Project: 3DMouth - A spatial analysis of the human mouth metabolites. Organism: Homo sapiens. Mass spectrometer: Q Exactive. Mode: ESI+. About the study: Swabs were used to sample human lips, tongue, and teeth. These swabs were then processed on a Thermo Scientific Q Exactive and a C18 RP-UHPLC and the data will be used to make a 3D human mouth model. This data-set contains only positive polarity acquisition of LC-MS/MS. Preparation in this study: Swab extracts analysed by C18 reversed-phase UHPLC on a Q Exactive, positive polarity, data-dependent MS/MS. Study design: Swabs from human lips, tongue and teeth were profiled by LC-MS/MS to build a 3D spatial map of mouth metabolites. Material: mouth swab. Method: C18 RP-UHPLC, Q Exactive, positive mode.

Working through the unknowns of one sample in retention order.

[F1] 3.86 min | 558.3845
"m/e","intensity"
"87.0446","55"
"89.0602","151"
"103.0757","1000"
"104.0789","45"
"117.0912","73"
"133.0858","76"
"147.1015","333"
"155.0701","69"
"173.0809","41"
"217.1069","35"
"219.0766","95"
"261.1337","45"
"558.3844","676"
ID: Likely formula C26H52O11 ([M+NH4]+, ion C26H56NO11+). (p = 0.85).
Candidates, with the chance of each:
COCCOCCOCCOCCOCCOCCOCCOCCOCCCCC(=O)OC(C)(C)C as [M+NH4]+ (in silico) 8%
CCCNCCOCCOCCOCCOCCOCCOCCOCCOCCOCCOCCOC as [M+H]+ 7%
COCCOCCOCCOCCOCCOCCOCCOCCOC(C)C(=O)OC(C)CC(C)C as [M+NH4]+ 3%
none of these 82%
Annotated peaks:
558.3844 precursor
261.1337 C12H21O6+
173.0809 C8H13O4+
147.1015 C7H15O3+
133.0858 C6H13O3+
117.0912 C6H13O2+
103.0757 C5H11O2+
89.0602 C4H9O2+
87.0446 C4H7O2+

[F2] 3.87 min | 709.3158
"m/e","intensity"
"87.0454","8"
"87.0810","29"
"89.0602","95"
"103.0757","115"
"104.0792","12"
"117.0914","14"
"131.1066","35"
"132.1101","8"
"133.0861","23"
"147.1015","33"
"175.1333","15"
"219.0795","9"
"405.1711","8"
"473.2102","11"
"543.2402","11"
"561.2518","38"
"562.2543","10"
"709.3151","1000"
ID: Ion formula probably C32H50N2NaO14+. This ion alone may not settle the call. (p = 0.83).
Annotated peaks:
709.3151 precursor
175.1333 C9H19O3+
147.1015 C7H15O3+
133.0861 C6H13O3+
131.1066 C7H15O2+
117.0914 C6H13O2+
103.0757 C5H11O2+
89.0602 C4H9O2+
87.0810 C5H11O+
87.0454 C4H7O2+

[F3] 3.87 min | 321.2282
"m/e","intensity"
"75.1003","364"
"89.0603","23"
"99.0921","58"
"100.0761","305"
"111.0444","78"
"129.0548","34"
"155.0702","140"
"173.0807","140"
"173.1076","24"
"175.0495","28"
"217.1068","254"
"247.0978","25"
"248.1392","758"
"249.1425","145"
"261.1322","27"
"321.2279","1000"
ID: Tentatively CCN(CC)C(=O)Nc1ccc(C)c(NC(=O)N(CC)CC)c1 or a related isomer (C17H28N4O2, [M+H]+). (p = 0.51).
Candidates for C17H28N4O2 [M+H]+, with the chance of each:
CCN(CC)C(=O)Nc1ccc(C)c(NC(=O)N(CC)CC)c1 31%
CCN(CC)C(=O)Nc1cccc(NC(=O)N(CC)CC)c1C 4%
none of these 65%
Annotated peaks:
321.2279 precursor
248.1392 C13H18N3O2+ loss of C4H11N
111.0444 C6H7O2+
100.0761 C5H10NO+
99.0921 C5H11N2+

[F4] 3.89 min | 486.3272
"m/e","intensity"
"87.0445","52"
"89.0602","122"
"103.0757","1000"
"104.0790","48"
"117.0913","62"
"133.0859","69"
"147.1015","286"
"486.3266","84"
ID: Tentatively C=CCOCCOCCOCCOCCOCCOCCOCCOCCOCCOC (C22H44O10, [M+NH4]+). Class: Organooxygen compounds. (p = 0.59).
Candidates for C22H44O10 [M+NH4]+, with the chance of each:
C=CCOCCOCCOCCOCCOCCOCCOCCOCCOCCOC 59%
none of these 41%
Annotated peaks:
486.3266 precursor
147.1015 C7H15O3+
133.0859 C6H13O3+
117.0913 C6H13O2+
103.0757 C5H11O2+
89.0602 C4H9O2+
87.0445 C4H7O2+

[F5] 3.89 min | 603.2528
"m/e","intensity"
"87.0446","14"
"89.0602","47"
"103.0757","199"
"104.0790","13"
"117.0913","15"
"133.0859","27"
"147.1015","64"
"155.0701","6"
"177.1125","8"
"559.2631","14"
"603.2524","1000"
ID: Small ions: 89.0602 C4H9O2+, 87.0446 C4H7O2+. Often a marker: 89.0602 (polyethylene glycol unit); isomers are possible. Candidate ion formulas, none certain: C24H43O17+ (90% of fragment height). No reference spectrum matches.

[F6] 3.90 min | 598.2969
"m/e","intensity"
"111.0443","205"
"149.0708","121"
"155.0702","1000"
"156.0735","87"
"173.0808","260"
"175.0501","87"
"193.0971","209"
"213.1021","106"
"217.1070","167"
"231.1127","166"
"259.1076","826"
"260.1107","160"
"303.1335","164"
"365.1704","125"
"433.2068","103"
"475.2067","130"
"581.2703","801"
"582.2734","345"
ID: Ion formula probably C28H44N3O11+. (p = 0.67).
Annotated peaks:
581.2703 C28H41N2O11+ loss of NH3
433.2068 C20H33O10+ loss of C8H11N3O
365.1704 C18H25N2O6+
303.1335 C16H19N2O4+
259.1076 C14H15N2O3+
231.1127 C13H15N2O2+
217.1070 C10H17O5+
213.1021 C13H13N2O+
193.0971 C10H13N2O2+
175.0501 C9H7N2O2+
173.0808 C8H13O4+
149.0708 C8H9N2O+
111.0443 C6H7O2+

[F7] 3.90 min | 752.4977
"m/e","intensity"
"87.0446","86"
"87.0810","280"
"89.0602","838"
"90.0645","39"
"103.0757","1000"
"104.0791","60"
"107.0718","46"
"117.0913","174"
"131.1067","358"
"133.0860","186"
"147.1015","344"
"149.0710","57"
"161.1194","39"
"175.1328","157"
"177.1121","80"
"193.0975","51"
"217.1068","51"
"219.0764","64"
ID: Likely formula C34H70O16 ([M+NH4]+, ion C34H74NO16+). Class: Organooxygen compounds. (p = 0.84).
Candidates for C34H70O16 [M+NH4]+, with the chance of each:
CCCOCCOCCOCCOCCOCCOCCOCCOCCOCCOCCOCCOCCOCCOCCOCCOC 24%
COCCOCCOCCOCCOCCOCCOCCOCCOCCOCCOCCOCCOCCOCCOCCOC(C)C (in silico) 5%
none of these 71%
Annotated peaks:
217.1068 C10H17O5+
177.1121 C8H17O4+
175.1328 C9H19O3+
147.1015 C7H15O3+
133.0860 C6H13O3+
131.1067 C7H15O2+
117.0913 C6H13O2+
107.0718 C4H11O3+
103.0757 C5H11O2+
89.0602 C4H9O2+
87.0810 C5H11O+
87.0446 C4H7O2+

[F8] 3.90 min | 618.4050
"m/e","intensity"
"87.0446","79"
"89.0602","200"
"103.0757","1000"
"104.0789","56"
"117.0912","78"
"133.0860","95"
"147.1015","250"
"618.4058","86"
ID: Tentatively C=CCOCCOCCOCCOCCOCCOCCOCCOCCOCCOCCOCCOCCOC (C28H56O13, [M+NH4]+). Class: Organooxygen compounds. (p = 0.57).
Candidates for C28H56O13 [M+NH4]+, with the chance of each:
C=CCOCCOCCOCCOCCOCCOCCOCCOCCOCCOCCOCCOCCOC 57%
COCCOCCOCCOCCOCCOCCOCCOCCOCCOCCOCCOC1CCCCO1 5%
C=COCCCOCCOCCOCCOCCOCCOCCOCCOCCOCCOCCOCCOC 3%
none of these 35%
Annotated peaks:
618.4058 precursor
147.1015 C7H15O3+
133.0860 C6H13O3+
117.0912 C6H13O2+
103.0757 C5H11O2+
89.0602 C4H9O2+
87.0446 C4H7O2+

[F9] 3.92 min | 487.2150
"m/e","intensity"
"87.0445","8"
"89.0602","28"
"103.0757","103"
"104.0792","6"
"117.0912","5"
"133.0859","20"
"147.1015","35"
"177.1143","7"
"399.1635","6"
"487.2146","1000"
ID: Likely formula C21H36O11 ([M+Na]+, ion C21H36NaO11+). This ion alone may not settle the call. (p = 0.89).
Annotated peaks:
487.2146 precursor
177.1143 C8H17O4+
147.1015 C7H15O3+
133.0859 C6H13O3+
117.0912 C6H13O2+
103.0757 C5H11O2+
89.0602 C4H9O2+
87.0445 C4H7O2+

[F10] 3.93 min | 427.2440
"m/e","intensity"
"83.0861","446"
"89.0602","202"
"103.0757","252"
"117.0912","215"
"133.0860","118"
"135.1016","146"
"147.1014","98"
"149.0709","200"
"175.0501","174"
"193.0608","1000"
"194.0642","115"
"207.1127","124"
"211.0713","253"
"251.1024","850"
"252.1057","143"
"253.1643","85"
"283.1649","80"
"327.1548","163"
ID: Ion formula probably C21H35N2O7+. (p = 0.81).
Annotated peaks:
327.1548 C15H23N2O6+ loss of C6H12O
283.1649 C14H23N2O4+ loss of C7H12O3
253.1643 C11H25O6+ loss of C10H10N2O
251.1024 C12H15N2O4+ loss of C9H20O3
211.0713 C9H11N2O4+
207.1127 C11H15N2O2+
193.0608 C9H9N2O3+
175.0501 C9H7N2O2+
149.0709 C8H9N2O+
147.1014 C7H15O3+
135.1016 C6H15O3+
133.0860 C6H13O3+
117.0912 C6H13O2+
103.0757 C5H11O2+
89.0602 C4H9O2+
83.0861 C6H11+

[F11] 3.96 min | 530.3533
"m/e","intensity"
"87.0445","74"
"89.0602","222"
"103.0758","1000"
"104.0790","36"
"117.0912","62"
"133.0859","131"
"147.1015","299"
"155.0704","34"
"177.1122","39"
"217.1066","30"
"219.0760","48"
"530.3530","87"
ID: Tentatively C=CCOCCOCCOCCOCCOCCOCCOCCOCCOCCOCCOC (C24H48O11, [M+NH4]+). Class: Organooxygen compounds. (p = 0.54).
Candidates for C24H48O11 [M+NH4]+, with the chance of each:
C=CCOCCOCCOCCOCCOCCOCCOCCOCCOCCOCCOC 54%
C=COCCCOCCOCCOCCOCCOCCOCCOCCOCCOCCOC 3%
none of these 43%
Annotated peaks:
530.3530 precursor
147.1015 C7H15O3+
133.0859 C6H13O3+
117.0912 C6H13O2+
103.0758 C5H11O2+
89.0602 C4H9O2+
87.0445 C4H7O2+

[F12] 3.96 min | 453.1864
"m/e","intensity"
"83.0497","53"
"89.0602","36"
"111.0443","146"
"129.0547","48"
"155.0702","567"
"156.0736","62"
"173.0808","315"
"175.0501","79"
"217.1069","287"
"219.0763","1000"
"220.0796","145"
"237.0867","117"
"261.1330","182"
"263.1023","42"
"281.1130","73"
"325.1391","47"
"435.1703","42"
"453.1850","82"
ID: Candidate ion formulas, none certain: C25H29N2O4S+ (97% of fragment height). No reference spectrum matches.

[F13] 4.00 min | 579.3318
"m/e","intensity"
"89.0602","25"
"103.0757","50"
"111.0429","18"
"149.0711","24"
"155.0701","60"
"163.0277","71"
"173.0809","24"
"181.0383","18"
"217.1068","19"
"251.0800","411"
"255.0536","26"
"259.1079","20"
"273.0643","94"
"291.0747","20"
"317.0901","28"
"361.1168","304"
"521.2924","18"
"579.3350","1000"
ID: Ion formula probably C26H52NaO12+.

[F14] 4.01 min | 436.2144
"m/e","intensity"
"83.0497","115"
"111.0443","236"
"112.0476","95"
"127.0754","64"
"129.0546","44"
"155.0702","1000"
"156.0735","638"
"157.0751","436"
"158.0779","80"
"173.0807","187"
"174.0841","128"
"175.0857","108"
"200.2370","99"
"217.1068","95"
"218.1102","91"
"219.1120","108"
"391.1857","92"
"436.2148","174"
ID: Reads as magnesium adduct ion (MgC16H34N3O9+). (p = 0.76)

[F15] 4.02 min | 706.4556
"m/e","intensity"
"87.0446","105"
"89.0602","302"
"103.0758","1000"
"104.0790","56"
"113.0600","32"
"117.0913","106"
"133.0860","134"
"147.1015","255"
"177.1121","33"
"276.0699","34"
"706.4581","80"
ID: Ion formula probably C32H68NO15+. (p = 0.78).
Candidates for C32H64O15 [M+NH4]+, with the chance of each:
C=CCOCCOCCOCCOCCOCCOCCOCCOCCOCCOCCOCCOCCOCCOCCOC 30%
COCCOCCOCCOCCOCCOCCOCCOCCOCCOCCOCCOCCOCCOC1CCCCO1 (in silico) 3%
C=C(C)OCCOCCOCCOCCOCCOCCOCCOCCOCCOCCOCCOCCOCCOCCOC (in silico) 3%
none of these 64%
Annotated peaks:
706.4581 precursor
147.1015 C7H15O3+
133.0860 C6H13O3+
117.0913 C6H13O2+
103.0758 C5H11O2+
89.0602 C4H9O2+
87.0446 C4H7O2+

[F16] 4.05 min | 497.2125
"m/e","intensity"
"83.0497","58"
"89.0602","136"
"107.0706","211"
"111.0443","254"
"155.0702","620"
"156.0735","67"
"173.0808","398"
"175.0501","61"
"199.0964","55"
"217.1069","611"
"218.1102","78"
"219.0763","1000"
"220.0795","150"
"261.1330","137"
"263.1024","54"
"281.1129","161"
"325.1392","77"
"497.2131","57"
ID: Reads as magnesium adduct ion (MgC17H37N4O9S+). (p = 0.82)

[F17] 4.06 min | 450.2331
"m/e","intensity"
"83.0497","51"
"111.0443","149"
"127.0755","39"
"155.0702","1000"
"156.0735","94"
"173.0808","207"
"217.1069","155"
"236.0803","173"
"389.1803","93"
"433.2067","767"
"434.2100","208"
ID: Likely 1,4,7,14,17,20-hexaoxacyclohexacosane-8,13,21,26-tetrone, O=C1CCCCC(=O)OCCOCCOC(=O)CCCCC(=O)OCCOCCO1 (C20H32O10, [M+NH4]+). Class: Carboxylic acids and derivatives. (p = 0.74).
Candidates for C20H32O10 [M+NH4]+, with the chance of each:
1,4,7,14,17,20-hexaoxacyclohexacosane-8,13,21,26-tetrone, O=C1CCCCC(=O)OCCOCCOC(=O)CCCCC(=O)OCCOCCO1 74%
none of these 26%
Annotated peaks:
433.2067 C20H33O10+ loss of NH3
389.1803 C18H29O9+ loss of C2H7NO
217.1069 C10H17O5+
173.0808 C8H13O4+
111.0443 C6H7O2+
83.0497 C5H7O+

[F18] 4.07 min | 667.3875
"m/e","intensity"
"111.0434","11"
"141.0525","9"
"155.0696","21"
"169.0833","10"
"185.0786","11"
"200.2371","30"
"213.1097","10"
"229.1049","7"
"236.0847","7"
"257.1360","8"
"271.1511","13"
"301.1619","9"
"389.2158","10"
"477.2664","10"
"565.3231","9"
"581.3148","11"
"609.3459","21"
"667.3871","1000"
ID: Ion formula probably C30H60NaO14+. (p = 0.75).
Candidates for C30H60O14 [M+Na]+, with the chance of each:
C=CCOCCOCCOCCOCCOCCOCCOCCOCCOCCOCCOCCOCCOCCOC 33%
none of these 67%
Annotated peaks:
667.3871 precursor
477.2664 C21H42NaO10+ loss of C9H18O4
389.2158 C17H34NaO8+
257.1360 C11H22NaO5+
229.1049 C9H18NaO5+
213.1097 C9H18NaO4+
185.0786 C7H14NaO4+
169.0833 C7H14NaO3+
141.0525 C5H10NaO3+

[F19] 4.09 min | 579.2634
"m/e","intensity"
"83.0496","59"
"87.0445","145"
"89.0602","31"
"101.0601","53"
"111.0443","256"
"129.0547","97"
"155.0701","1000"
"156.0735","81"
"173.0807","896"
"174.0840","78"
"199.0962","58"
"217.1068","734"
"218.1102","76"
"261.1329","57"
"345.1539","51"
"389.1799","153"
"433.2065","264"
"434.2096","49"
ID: Likely formula C26H42O14 ([M+H]+, ion C26H43O14+). (p = 0.72).
Candidates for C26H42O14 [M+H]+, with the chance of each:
O=C(O)CCCCC(=O)OCCOCCOC(=O)CCCCC(=O)OCCOCCOC(=O)CCCCC(=O)O (in silico) 18%
none of these 82%
Annotated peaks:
433.2065 C20H33O10+ loss of C6H10O4
389.1799 C18H29O9+ loss of C8H14O5
345.1539 C16H25O8+
261.1329 C12H21O6+
217.1068 C10H17O5+
199.0962 C10H15O4+
173.0807 C8H13O4+
129.0547 C6H9O3+
111.0443 C6H7O2+
101.0601 C5H9O2+
87.0445 C4H7O2+
83.0496 C5H7O+

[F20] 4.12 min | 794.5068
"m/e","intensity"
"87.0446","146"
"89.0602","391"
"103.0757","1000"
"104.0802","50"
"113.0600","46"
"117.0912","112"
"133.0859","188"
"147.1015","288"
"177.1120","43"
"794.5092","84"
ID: Ion formula probably C36H76NO17+. (p = 0.78).
Candidates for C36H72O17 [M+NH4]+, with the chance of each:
C=CCOCCOCCOCCOCCOCCOCCOCCOCCOCCOCCOCCOCCOCCOCCOCCOCCOC 39%
C=COCCCOCCOCCOCCOCCOCCOCCOCCOCCOCCOCCOCCOCCOCCOCCOCCOC 6%
none of these 55%
Annotated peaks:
794.5092 precursor
177.1120 C8H17O4+
147.1015 C7H15O3+
133.0859 C6H13O3+
117.0912 C6H13O2+
113.0600 C6H9O2+
103.0757 C5H11O2+
89.0602 C4H9O2+
87.0446 C4H7O2+

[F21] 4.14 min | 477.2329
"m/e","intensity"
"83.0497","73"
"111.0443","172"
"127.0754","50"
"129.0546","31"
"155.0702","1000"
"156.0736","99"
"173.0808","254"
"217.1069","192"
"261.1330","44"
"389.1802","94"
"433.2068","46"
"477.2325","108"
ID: Likely formula C22H36O11 ([M+H]+, ion C22H37O11+). (p = 0.79).
Candidates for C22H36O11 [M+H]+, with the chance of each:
O=C1CCCCC(=O)OCCOCCOC(=O)CCCCC(=O)OCCOCCOCCO1 (in silico) 20%
none of these 80%
Annotated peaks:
477.2325 precursor
433.2068 C20H33O10+ loss of C2H4O
389.1802 C18H29O9+ loss of C4H8O2
261.1330 C12H21O6+
217.1069 C10H17O5+
173.0808 C8H13O4+
127.0754 C7H11O2+
111.0443 C6H7O2+
83.0497 C5H7O+

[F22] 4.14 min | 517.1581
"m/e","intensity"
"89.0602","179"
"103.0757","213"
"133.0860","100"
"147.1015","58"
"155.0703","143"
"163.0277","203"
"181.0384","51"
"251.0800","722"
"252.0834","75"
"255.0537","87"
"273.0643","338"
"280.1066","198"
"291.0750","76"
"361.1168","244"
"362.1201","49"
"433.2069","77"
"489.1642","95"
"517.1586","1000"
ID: Losses from the precursor: CO to 489.1642. Small ions: 89.0602 C4H9O2+. Often a marker: 89.0602 (polyethylene glycol unit); isomers are possible. Candidate ion formulas, none certain: C23H25N4O10+ (96% of fragment height). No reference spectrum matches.

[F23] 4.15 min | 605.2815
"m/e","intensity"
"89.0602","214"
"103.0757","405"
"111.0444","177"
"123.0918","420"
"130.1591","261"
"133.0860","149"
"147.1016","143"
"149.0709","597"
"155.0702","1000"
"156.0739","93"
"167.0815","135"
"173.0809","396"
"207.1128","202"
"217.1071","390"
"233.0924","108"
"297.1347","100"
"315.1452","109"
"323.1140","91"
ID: Ion formula probably C28H45O14+. This scan alone may not settle the call. (p = 0.73).
Annotated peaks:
323.1140 C16H19O7+
315.1452 C15H23O7+
297.1347 C15H21O6+
217.1071 C10H17O5+
173.0809 C8H13O4+
147.1016 C7H15O3+
133.0860 C6H13O3+
111.0444 C6H7O2+
103.0757 C5H11O2+
89.0602 C4H9O2+

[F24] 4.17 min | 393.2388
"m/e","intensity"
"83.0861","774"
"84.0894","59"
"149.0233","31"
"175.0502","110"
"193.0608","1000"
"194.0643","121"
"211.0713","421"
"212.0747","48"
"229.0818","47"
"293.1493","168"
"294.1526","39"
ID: Candidate ion formulas, none certain: C21H33N2O5+ (84% of fragment height). The first would be C21H32N2O5 as [M+H]+. Under C21H33N2O5+: peaks explained: 293.1493 C15H21N2O4+, 229.0818 C9H13N2O5+, 211.0713 C9H11N2O4+, 193.0608 C9H9N2O3+, 175.0502 C9H7N2O2+, 83.0861 C6H11+. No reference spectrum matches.

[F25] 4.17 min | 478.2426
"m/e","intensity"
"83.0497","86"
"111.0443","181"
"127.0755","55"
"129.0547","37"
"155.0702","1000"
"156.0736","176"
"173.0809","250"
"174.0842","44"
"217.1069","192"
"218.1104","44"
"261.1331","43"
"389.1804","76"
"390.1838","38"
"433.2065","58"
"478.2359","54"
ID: Ion formula probably C22H37O11+. The selected precursor is its M+1 isotope peak. (p = 0.54)
